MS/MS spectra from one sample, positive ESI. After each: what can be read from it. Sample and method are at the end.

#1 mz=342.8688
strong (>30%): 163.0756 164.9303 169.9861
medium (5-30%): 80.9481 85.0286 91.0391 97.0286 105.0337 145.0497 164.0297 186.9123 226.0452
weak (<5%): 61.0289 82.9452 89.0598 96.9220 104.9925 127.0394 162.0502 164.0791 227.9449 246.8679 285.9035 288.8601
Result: Low-mass fragments fit 97.0286 C5H5O2+, 91.0391 C3H7O3+, 85.0286 C4H5O2+. tR 0.3 min.

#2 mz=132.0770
strong (>30%): 90.0551 [C3H8NO2+] 132.0769 [precursor]
medium (5-30%): 86.0966
weak (<5%): 70.0655 86.0602 87.0555 91.0584
Result: [M+H]+ of C4H9N3O2, probably Creatine, CN(CC(=O)O)C(=N)N. Class: Carboxylic acids and derivatives. tR 0.3 min.
Ranked candidates for C4H9N3O2 [M+H]+: Creatine, CN(CC(=O)O)C(=N)N (89%); none of these (11%)

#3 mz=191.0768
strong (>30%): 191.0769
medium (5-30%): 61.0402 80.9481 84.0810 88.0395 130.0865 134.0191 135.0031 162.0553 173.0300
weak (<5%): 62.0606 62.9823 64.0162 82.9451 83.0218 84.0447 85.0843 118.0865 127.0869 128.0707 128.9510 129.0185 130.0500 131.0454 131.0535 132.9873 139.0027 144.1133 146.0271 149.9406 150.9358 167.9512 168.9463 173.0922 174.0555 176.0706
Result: Low-mass fragments fit 88.0395 C3H6NO2+, 62.0606 C2H8NO+. tR 0.3 min.

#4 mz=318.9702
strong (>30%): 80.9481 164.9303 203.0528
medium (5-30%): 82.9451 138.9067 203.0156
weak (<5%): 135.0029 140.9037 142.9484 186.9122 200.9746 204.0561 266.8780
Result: Likely inorganic or metal-containing ion. A better scan would help confirm this. tR 0.3 min.

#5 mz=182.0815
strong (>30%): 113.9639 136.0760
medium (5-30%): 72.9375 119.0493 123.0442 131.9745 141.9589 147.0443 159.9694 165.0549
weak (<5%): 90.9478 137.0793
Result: The ion is C9H12NO3+. Much of the strong signal is not assigned to this ion. tR 0.3 min.

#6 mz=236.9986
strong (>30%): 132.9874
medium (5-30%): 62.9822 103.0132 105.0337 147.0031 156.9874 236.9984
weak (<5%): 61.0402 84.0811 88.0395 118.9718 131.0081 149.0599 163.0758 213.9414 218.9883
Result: Likely inorganic or metal-containing ion. tR 0.3 min.

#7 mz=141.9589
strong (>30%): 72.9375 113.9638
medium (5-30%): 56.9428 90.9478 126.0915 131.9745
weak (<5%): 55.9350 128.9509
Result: Likely inorganic or metal-containing ion. tR 0.3 min.

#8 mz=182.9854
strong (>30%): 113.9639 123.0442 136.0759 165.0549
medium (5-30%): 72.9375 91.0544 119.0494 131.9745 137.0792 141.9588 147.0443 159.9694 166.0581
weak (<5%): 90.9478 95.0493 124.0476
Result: Likely iron adduct ion: FeC5H7N2O2+. A better scan would help confirm this. tR 0.3 min.

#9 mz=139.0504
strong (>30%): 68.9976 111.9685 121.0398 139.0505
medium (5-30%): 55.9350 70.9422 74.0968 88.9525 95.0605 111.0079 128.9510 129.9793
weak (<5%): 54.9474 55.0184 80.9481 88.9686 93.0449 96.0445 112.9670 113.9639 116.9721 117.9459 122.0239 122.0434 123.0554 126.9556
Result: Ion C6H7N2O2+, likely [M+H]+ of C6H6N2O2; structure open. tR 0.3 min.

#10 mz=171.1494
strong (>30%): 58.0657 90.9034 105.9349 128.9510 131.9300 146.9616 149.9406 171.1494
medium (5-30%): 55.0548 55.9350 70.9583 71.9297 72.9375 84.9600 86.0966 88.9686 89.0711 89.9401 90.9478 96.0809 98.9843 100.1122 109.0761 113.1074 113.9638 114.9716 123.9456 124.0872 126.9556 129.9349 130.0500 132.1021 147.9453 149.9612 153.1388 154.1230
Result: The ion is C9H19N2O+. A better scan would help confirm this. Much of the strong signal is not assigned to this ion. tR 0.3 min.

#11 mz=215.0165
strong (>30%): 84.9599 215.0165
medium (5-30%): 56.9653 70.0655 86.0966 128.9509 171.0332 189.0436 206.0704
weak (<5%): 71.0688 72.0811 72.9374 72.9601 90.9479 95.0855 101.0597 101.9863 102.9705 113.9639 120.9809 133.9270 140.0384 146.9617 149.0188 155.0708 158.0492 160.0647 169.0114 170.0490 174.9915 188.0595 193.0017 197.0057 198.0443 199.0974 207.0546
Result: No confident match or formula. tR 0.4 min.

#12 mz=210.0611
strong (>30%): 129.0184 [C5H5O4+] 147.0290 [C5H7O5+] 149.0600 157.0135 [C6H5O5+]
medium (5-30%): 105.0337 111.0079 [C5H3O3+] 130.0220 139.0029 175.0240 [C6H7O6+]
weak (<5%): 158.0168 193.9303
Result: [M+NH4]+ of C6H8O7, probably Citric acid, O=C(O)CC(O)(CC(=O)O)C(=O)O. Class: Carboxylic acids and derivatives. tR 0.4 min.
Ranked candidates for C6H8O7 [M+NH4]+: Citric acid, O=C(O)CC(O)(CC(=O)O)C(=O)O (72%); 2-(dioxiran-3-ylmethyl)-2-hydroxybutanedioic acid, O=C(O)CC(O)(CC1OO1)C(=O)O (11%); 2-[(3R)-3,5,5-trihydroxy-2-oxooxolan-3-yl]acetic acid, O=C(O)CC1(O)CC(O)(O)OC1=O (4%); 2-(1-hydroperoxyethenyl)-2-hydroxybutanedioic acid, C=C(OO)C(O)(CC(=O)O)C(=O)O (4%); none of these (9%)

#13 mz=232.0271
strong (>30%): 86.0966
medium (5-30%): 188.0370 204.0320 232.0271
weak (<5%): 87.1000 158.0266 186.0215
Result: Neutral losses: CO to 204.0320, CO2 to 188.0370. tR 0.4 min.

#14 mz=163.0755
strong (>30%): 105.0337 [C7H5O+]
medium (5-30%): 60.0813 85.0286 [C4H5O2+] 100.0759 103.0392 106.0369 116.0708 116.9519 119.0162 123.0444 [C7H7O2+] 127.0756 128.9510 147.0481 163.0756 [precursor]
weak (<5%): 58.0656 62.9823 81.0701 84.9600 95.0492 [C6H7O+] 102.0552 102.0915 117.9594 118.9677 119.9755 146.9617
Result: Tentatively Benzoylacetone, CC(=O)CC(=O)c1ccccc1 or a related isomer (C10H10O2, [M+H]+). tR 0.4 min.
Ranked candidates for C10H10O2 [M+H]+: Benzoylacetone, CC(=O)CC(=O)c1ccccc1 (43%); none of these (57%)

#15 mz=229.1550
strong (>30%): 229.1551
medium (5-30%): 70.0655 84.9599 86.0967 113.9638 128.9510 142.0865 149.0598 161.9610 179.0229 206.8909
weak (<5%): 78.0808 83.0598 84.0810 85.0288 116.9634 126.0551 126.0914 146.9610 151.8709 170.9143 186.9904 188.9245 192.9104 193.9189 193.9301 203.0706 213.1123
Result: Best ion formula, uncertain: C11H21N2O3+. A better scan would help confirm this. tR 0.4 min.

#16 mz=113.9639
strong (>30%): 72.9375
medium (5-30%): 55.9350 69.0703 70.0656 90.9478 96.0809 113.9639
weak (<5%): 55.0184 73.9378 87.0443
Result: Likely iron adduct ion: FeC2H4NO+. tR 0.4 min.

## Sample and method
Source: Mus musculus
Acquired on: Q Exactive
Sample: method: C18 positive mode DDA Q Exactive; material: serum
Data set: Maternal Infant Mouse Antibiotics
